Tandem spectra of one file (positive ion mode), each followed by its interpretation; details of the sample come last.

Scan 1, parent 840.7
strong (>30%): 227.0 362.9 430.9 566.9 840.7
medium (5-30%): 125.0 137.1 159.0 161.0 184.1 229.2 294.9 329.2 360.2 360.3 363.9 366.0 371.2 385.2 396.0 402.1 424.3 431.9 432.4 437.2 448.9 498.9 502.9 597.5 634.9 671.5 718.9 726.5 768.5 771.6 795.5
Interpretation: Best ion formula, uncertain: C46H91NNaO10+. This ion alone may not settle the call. Retention 11.8 min.

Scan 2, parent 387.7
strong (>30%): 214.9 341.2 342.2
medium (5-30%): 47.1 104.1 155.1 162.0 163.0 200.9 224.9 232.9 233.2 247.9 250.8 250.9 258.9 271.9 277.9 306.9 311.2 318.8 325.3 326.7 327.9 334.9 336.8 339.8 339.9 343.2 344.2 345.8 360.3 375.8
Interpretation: Likely inorganic or metal-containing ion. Retention 13.3 min.

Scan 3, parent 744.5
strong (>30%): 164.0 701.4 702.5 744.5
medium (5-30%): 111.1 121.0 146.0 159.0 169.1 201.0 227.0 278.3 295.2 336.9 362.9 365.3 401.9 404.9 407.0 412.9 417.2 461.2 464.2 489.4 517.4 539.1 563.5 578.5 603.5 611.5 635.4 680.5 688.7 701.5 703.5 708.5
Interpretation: Tentatively the lipid PE O-36:6 (C41H72NO7P, [M+Na]+). Retention 12.0 min.

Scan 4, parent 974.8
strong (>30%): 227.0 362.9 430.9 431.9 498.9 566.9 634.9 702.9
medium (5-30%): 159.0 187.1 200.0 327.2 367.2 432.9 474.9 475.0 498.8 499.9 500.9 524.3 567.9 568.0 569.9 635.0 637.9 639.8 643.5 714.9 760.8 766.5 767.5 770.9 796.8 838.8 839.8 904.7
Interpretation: Best ion formula, uncertain: C63H108NO6+. Retention 12.3 min.

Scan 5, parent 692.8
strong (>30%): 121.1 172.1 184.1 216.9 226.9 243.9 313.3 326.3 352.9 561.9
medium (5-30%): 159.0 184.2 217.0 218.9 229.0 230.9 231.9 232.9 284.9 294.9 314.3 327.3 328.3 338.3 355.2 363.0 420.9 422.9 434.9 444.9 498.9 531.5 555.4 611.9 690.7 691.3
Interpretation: Likely inorganic or metal-containing ion. Retention 13.1 min.

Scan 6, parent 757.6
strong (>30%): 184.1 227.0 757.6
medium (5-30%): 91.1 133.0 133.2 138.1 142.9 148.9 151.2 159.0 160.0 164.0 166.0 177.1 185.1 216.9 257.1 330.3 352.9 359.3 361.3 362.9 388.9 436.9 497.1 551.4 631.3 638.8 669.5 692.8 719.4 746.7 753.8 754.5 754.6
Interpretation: Best ion formula, uncertain: C43H86N2O6P+. Retention 11.6 min.

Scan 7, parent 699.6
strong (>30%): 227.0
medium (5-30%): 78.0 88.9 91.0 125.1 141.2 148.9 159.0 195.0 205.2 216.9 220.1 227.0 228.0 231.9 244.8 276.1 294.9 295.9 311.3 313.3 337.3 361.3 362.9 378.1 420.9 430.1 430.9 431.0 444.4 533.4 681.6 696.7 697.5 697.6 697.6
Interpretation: Likely inorganic or metal-containing ion. Retention 11.3 min.

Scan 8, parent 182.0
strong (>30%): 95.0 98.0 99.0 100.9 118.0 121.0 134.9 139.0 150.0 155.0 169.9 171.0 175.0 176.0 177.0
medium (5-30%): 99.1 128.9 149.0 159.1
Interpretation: Likely inorganic or metal-containing ion. Retention 13.6 min.

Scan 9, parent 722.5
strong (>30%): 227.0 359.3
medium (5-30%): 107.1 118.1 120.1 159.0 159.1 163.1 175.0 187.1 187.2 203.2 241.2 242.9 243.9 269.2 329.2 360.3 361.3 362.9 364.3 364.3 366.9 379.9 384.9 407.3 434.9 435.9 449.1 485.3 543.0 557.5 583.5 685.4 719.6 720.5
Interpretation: Best ion formula, uncertain: C41H73NO7P+. Retention 13.0 min.

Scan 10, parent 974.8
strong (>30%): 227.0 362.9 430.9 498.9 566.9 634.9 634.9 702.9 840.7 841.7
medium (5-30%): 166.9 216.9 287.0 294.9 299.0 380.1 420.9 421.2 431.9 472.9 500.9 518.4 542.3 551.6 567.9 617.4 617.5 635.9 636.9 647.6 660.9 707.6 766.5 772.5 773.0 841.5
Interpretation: Best ion formula, uncertain: C63H108NO6+. Retention 11.7 min.

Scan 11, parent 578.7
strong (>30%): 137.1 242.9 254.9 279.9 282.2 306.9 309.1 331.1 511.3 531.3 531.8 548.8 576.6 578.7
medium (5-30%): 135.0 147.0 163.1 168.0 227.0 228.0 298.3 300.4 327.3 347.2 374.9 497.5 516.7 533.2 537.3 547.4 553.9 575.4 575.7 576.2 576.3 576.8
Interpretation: Best ion formula, uncertain: C40H84N+. Retention 12.1 min.

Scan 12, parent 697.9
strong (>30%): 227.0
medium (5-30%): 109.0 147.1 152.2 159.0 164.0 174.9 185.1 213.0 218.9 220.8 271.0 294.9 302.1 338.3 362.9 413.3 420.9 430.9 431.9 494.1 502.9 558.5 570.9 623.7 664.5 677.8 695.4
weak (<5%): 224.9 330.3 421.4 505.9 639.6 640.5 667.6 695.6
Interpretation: Likely inorganic or metal-containing ion. Retention 12.3 min.

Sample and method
Organism listed for the study: Bryozoan and Tunicates
MS platform: maXis
Study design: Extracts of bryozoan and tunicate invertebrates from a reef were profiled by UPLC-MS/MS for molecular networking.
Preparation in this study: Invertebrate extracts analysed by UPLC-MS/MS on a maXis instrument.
Sample: material: invertebrate extract (bryozoan or tunicate); method: UPLC-MS/MS, maXis
Data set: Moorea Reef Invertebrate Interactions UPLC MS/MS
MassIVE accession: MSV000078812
